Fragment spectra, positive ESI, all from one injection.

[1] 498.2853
    87.045 9 C4H7O2+
    89.059 100
    102.065 7
    131.070 7 C6H11O3+
    133.086 94
    144.074 7
    145.084 6
    172.092 6
    177.114 22
    188.100 7
    194.106 6
    203.109 6
    210.117 9
    216.114 12 C14H16O2+•
    221.138 12
    232.132 11
    251.154 7
    260.151 6
    261.133 10 C12H21O6+
    291.157 7
    305.156 19
    349.184 16
    361.180 7
    393.214 28 C21H31NO6+•
    394.204 7
    405.210 17
    437.234 31
    449.233 12 C28H33O5+ loss of CH7NO
    476.264 8
    477.277 8
    481.263 15
    482.268 10
    487.295 6
    487.795 9
    493.260 17
    498.285 17 precursor
Call: Best ion formula, uncertain: C29H40NO6+. This scan alone may not settle the call. RT = 3.2 min

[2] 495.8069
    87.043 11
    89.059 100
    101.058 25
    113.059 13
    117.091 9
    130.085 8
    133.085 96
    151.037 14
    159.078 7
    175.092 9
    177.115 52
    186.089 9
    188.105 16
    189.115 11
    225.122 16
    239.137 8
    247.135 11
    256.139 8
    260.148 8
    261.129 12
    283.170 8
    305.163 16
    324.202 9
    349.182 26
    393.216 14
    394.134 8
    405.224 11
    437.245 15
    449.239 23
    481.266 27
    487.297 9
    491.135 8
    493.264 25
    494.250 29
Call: Low-mass fragments fit 117.091 C6H13O2+, 87.043 C4H7O2+. No confident formula. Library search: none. RT = 3.2 min

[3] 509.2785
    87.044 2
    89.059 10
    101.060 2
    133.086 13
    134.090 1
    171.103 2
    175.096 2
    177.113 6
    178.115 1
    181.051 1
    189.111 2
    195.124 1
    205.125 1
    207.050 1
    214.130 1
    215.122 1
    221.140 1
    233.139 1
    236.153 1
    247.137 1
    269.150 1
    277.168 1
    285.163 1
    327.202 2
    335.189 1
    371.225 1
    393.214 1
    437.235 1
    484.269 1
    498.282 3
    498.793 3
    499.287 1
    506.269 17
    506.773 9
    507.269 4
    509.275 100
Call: Low-mass fragments fit 133.086 C6H13O3+, 101.060 C5H9O2+, 89.059 C4H9O2+, 87.044 C4H7O2+. No confident formula. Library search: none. RT = 3.2 min

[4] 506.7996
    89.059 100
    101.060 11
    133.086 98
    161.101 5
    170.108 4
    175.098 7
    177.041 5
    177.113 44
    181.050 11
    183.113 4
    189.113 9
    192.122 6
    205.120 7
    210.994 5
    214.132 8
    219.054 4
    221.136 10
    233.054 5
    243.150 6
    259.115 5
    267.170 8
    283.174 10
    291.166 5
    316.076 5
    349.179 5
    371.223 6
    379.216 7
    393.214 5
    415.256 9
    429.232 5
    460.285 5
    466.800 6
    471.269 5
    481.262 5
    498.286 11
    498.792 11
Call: Low-mass fragments fit 133.086 C6H13O3+, 101.060 C5H9O2+. No confident formula. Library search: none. RT = 3.2 min

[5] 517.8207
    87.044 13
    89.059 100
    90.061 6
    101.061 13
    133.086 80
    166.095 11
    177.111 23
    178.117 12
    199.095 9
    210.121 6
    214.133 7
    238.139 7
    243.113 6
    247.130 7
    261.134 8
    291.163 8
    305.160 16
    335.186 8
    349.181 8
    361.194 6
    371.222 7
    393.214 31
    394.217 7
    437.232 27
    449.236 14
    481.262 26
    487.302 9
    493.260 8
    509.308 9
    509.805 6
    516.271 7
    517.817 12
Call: Low-mass fragments fit 133.086 C6H13O3+, 89.059 C4H9O2+, 87.044 C4H7O2+. No confident formula. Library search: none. RT = 3.2 min

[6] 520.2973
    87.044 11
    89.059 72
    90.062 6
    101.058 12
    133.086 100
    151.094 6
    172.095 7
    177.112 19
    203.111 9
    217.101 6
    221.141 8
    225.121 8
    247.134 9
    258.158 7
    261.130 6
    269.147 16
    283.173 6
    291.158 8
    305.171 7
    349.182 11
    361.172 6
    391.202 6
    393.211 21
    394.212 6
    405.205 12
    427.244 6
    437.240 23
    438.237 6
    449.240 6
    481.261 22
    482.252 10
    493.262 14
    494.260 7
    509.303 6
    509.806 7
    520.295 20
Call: Low-mass fragments fit 133.086 C6H13O3+, 87.044 C4H7O2+. No confident formula. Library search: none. RT = 3.2 min

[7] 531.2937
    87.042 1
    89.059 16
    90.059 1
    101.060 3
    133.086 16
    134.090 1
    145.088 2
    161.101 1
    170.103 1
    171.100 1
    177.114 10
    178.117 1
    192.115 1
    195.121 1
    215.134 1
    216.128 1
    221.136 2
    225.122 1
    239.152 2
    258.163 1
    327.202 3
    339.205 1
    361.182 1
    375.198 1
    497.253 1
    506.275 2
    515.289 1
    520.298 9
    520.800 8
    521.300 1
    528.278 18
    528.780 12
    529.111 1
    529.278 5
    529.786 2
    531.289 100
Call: Low-mass fragments fit 133.086 C6H13O3+, 101.060 C5H9O2+, 89.059 C4H9O2+. No confident formula. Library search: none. RT = 3.2 min

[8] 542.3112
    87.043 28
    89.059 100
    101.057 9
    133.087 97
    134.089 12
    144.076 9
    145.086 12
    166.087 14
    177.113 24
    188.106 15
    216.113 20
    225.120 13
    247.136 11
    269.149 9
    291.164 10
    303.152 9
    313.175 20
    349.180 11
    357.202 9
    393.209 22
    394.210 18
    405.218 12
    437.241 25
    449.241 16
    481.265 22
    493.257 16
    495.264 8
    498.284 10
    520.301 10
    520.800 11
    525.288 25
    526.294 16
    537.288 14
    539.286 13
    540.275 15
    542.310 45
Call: Low-mass fragments fit 145.086 C7H13O3+, 144.076 C5H10N3O2+, 89.059 C4H9O2+. No confident formula. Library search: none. RT = 3.2 min
